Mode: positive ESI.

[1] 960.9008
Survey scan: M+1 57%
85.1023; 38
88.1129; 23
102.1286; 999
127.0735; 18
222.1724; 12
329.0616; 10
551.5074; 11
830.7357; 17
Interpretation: Ion formula probably C61H118NO6+. RT 18.7 min. Collision energy 25.

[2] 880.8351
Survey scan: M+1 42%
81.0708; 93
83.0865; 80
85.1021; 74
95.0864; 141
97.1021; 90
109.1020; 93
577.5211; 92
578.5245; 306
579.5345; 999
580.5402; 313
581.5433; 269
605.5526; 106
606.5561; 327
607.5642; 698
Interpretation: Ion formula probably C55H110NO6+. Another ion of the same compound would help confirm this. RT 18.7 min. Collision energy 25.

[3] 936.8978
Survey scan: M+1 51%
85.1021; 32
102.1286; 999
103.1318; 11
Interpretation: Ion formula probably C59H118NO6+. RT 18.7 min. Collision energy 25.

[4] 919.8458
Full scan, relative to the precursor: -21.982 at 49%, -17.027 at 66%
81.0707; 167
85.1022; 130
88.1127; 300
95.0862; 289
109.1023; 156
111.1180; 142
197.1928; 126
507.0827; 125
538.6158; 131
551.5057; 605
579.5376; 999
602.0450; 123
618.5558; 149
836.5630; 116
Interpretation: Fragments with one fitting formula: 111.1180 C8H15+, 109.1023 C8H13+, 95.0862 C7H11+, 88.1127 C5H14N+, 85.1022 C6H13+, 81.0707 C6H9+. No formula scored well. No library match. RT 18.8 min. Collision energy 25.

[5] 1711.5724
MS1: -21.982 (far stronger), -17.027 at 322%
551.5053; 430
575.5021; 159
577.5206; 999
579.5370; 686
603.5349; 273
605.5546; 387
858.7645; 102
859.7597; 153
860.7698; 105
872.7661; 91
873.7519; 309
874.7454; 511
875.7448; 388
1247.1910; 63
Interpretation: Ion formula probably C108H208NO12+. Another ion of the same compound would help confirm this. Much of the strong signal is not assigned to this ion. RT 18.8 min. Collision energy 25.

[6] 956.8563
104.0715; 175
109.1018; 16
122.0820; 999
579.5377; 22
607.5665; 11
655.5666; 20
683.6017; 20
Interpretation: Fragments with one fitting formula: 122.0820 C4H12NO3+, 104.0715 C4H10NO2+. No formula scored well. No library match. RT 18.8 min. Collision energy 25.

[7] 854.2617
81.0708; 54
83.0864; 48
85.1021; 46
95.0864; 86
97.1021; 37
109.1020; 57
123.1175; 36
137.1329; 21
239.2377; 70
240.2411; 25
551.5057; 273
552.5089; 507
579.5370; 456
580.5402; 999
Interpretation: Fragments with one fitting formula: 109.1020 C8H13+, 95.0864 C7H11+, 81.0708 C6H9+. No formula scored well. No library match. The spectrum may be mixed. RT 18.8 min. Collision energy 25.

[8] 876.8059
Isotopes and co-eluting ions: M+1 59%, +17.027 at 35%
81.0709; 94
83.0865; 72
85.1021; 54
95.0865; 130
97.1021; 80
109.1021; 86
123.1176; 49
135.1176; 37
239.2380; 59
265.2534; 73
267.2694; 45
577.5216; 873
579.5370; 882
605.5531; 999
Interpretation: Composition C55H106NO6+; not identified further. RT 18.9 min. Collision energy 25.

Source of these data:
Species: Mus musculus
Instrument: Thermo Q Exactive Plus Orbitrap
This injection: treatment: normal diet; time: 16 weeks; method: positive mode, reversed phase C18; material: liver; genotype: LBP overexpression knock-in (LBP KI/KI); chromatography: Reversed phase; ACQUITY UPLC CSH C18 (100 x 2.1mm,1.7um)
Study: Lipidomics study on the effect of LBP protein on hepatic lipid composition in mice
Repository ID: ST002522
